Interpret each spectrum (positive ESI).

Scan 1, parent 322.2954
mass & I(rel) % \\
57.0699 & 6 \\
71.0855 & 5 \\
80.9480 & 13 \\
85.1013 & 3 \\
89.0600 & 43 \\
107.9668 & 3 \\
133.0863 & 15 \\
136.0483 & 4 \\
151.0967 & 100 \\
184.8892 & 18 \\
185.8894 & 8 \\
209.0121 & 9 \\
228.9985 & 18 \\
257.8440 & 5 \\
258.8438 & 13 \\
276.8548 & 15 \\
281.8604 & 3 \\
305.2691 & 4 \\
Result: Tentatively 2-[2-(2-undecoxyethoxy)ethoxy]ethanol, CCCCCCCCCCCOCCOCCOCCO or a related isomer (C17H36O4, [M+NH4]+). Class: Organooxygen compounds. (p = 0.52). CE 20.
Peak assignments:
- m/z 305.2691 C17H37O4+ loss of NH3
- m/z 151.0967 C6H15O4+
- m/z 71.0855 C5H11+
- m/z 57.0699 C4H9+
Structure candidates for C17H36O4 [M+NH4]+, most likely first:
- 2-[2-(2-undecoxyethoxy)ethoxy]ethanol, CCCCCCCCCCCOCCOCCOCCO, p=0.41
- not listed, p=0.59

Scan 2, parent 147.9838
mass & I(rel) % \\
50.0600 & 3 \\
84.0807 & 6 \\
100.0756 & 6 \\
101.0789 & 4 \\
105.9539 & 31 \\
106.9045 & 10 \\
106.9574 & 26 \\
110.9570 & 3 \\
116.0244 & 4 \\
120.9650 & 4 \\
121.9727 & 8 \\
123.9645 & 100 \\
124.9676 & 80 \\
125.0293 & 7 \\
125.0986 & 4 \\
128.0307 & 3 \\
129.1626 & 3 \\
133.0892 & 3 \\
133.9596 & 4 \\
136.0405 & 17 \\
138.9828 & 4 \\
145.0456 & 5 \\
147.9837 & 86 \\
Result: Likely inorganic or metal-containing ion. (p = 0.80). CE 10.

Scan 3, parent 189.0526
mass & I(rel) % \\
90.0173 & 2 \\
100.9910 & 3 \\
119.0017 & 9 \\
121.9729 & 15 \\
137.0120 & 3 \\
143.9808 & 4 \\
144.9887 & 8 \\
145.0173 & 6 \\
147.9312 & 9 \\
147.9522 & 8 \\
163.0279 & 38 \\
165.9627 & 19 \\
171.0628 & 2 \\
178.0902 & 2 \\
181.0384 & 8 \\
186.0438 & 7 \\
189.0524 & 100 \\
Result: Composition C6H14KO4+; not identified further. Another ion of the same compound would help confirm this. CE 10.

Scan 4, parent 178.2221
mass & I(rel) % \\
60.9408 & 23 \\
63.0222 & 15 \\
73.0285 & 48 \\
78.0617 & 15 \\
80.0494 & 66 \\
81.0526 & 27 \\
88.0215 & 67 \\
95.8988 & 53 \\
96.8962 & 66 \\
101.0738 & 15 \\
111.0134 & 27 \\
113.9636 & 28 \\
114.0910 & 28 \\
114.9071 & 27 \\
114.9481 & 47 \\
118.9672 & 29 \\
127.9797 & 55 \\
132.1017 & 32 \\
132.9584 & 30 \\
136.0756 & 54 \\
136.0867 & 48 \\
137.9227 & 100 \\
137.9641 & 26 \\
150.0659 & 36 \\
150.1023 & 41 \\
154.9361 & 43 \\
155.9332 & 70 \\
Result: No confident formula. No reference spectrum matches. CE 30.

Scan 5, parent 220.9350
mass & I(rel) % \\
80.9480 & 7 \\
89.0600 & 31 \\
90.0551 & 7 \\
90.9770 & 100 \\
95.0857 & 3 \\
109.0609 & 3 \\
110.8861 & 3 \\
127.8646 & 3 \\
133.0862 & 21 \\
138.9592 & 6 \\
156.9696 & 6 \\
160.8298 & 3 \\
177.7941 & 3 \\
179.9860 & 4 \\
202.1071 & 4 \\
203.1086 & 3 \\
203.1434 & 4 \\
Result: Likely inorganic or metal-containing ion. This scan alone may not settle the call. (p = 0.78). CE 15.

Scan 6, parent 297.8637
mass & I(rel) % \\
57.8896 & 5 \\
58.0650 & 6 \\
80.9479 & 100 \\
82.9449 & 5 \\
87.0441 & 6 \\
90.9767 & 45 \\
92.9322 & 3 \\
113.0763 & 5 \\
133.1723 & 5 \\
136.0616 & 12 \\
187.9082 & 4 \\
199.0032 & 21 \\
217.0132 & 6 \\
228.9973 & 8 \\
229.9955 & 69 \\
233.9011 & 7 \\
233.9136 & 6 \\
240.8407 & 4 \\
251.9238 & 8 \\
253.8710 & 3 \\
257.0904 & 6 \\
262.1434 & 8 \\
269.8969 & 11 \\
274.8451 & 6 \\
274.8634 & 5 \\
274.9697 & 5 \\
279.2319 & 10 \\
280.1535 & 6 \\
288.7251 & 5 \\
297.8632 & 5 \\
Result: Low-mass fragments fit 87.0441 C4H7O2+, 58.0650 C3H8N+. No confident formula. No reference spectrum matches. CE 15.

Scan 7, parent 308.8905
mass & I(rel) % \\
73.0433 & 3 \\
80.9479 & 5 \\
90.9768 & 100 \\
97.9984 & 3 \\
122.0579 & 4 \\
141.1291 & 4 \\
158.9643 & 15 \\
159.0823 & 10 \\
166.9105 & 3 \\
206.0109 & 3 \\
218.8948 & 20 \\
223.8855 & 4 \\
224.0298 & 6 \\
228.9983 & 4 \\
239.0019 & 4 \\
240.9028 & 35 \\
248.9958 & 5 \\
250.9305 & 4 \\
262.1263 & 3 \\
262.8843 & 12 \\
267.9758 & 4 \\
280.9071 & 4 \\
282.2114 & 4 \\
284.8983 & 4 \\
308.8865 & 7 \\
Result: Likely inorganic or metal-containing ion. (p = 0.80). CE 15.

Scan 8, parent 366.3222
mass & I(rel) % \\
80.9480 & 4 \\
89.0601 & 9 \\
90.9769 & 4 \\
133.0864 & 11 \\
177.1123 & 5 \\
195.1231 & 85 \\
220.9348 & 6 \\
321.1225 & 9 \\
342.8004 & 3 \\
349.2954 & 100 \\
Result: Precursor loses NH3 to 349.2954. Low-mass fragments fit 133.0864 C6H13O3+, 89.0601 C4H9O2+. No confident formula. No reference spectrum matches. CE 15.

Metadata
Source given for the study: Homo sapiens
Dataset: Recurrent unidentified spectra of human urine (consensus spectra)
